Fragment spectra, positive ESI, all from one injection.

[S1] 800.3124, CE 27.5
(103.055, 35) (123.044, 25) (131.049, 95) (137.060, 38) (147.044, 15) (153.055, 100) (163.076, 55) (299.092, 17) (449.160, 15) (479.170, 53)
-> Ion C40H50NO16+, likely [M+NH4]+ of C40H46O16; structure open.
Assigned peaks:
m/z 103.055 C8H7+
m/z 123.044 C7H7O2+
m/z 131.049 C9H7O+
m/z 137.060 C8H9O2+
m/z 147.044 C9H7O2+
m/z 153.055 C8H9O3+
m/z 163.076 C10H11O2+
m/z 299.092 C17H15O5+
m/z 449.160 C26H25O7+
m/z 479.170 C27H27O8+

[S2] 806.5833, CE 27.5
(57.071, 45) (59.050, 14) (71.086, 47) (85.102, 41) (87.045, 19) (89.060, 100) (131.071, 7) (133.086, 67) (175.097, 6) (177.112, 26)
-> Tentatively CCCCCCCCCCCOCCOCCOCCOCCOCCOCCOCCOCCOCCOCCOCCOCCOCCOCCO or a related isomer (C39H80O15, [M+NH4]+). Likely class: Organooxygen compounds.
Assigned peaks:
m/z 57.071 C4H9+
m/z 59.050 C3H7O+
m/z 71.086 C5H11+
m/z 85.102 C6H13+
m/z 87.045 C4H7O2+
m/z 89.060 C4H9O2+
m/z 131.071 C6H11O3+
m/z 133.086 C6H13O3+
m/z 175.097 C8H15O4+
m/z 177.112 C8H17O4+
Chance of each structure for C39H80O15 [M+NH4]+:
CCCCCCCCCCCOCCOCCOCCOCCOCCOCCOCCOCCOCCOCCOCCOCCOCCOCCO (0.38)
not listed (0.62)

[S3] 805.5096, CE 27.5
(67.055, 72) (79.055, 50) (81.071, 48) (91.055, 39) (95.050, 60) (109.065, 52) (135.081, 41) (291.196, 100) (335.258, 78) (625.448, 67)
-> Tentative composition C45H73O12+.
Assigned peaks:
m/z 67.055 C5H7+
m/z 79.055 C6H7+
m/z 81.071 C6H9+
m/z 91.055 C7H7+
m/z 95.050 C6H7O+
m/z 109.065 C7H9O+
m/z 135.081 C9H11O+
m/z 291.196 C18H27O3+
m/z 335.258 C21H35O3+
m/z 625.448 C39H61O6+

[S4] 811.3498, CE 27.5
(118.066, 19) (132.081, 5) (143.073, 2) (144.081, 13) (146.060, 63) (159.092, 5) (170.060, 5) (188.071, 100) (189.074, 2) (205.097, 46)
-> Small ions: 159.092 C10H11N2+, 146.060 C9H8NO+, 144.081 C10H10N+, 132.081 C9H10N+, 118.066 C8H8N+. No formula scored well. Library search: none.

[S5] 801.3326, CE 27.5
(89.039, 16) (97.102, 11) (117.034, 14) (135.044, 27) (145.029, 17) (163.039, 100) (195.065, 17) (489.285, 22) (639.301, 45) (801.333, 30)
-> Small ions: 97.102 C7H13+, 89.039 C7H5+. No formula scored well. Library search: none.

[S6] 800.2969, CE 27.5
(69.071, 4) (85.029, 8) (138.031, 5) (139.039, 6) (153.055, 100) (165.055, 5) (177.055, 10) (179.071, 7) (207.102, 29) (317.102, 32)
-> Ion C36H50NO19+, likely [M+NH4]+ of C36H46O19; structure open.
Assigned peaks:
m/z 69.071 C5H9+
m/z 85.029 C4H5O2+
m/z 139.039 C7H7O3+
m/z 153.055 C8H9O3+
m/z 165.055 C9H9O3+
m/z 177.055 C10H9O3+
m/z 179.071 C10H11O3+
m/z 207.102 C12H15O3+
m/z 317.102 C17H17O6+

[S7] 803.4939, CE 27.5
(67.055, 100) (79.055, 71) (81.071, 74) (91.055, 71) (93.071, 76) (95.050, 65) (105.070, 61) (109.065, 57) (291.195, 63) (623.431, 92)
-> Mass differences fit C6H12O6 to 623.431. Small ions: 109.065 C7H9O+, 105.070 C8H9+, 95.050 C6H7O+, 93.071 C7H9+, 91.055 C7H7+. Often a marker: 91.055 (benzyl or tropylium); isomers are possible. No formula scored well. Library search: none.

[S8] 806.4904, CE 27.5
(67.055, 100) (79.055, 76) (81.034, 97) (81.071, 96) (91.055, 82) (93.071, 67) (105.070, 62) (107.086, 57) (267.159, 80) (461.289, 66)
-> Small ions: 107.086 C8H11+, 105.070 C8H9+, 93.071 C7H9+, 91.055 C7H7+. Often a marker: 91.055 (benzyl or tropylium); isomers are possible. No formula scored well. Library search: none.

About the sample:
Organism listed for the study: Pterocarpus macrocarpus
MS platform: Q Exactive
Study: Reference metabolome of Pterocarpus macrocarpus, several tissues, redundant spectra removed
